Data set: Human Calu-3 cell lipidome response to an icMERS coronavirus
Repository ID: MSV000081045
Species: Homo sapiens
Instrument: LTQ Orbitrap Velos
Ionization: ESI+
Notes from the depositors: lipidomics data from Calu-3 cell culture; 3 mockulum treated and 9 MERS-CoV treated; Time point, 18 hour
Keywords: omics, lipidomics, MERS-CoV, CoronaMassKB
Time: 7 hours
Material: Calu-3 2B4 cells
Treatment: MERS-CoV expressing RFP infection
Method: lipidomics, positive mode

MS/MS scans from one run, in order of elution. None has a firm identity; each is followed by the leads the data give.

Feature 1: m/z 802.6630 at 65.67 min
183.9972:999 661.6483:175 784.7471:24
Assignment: Tentative composition C46H93NO7P+. A better scan would help confirm this. Some main peaks are unassigned, so the spectrum may be mixed.

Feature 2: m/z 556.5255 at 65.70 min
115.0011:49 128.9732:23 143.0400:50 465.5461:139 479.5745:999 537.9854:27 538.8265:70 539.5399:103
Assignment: Tentative composition C34H70NO4+. A better scan would help confirm this. Some main peaks are unassigned, so the spectrum may be mixed.

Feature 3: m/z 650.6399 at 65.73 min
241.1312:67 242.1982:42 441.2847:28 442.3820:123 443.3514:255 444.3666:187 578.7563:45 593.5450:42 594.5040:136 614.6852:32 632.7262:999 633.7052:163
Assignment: Composition C42H84NO3+; not identified further. A better scan would help confirm this.
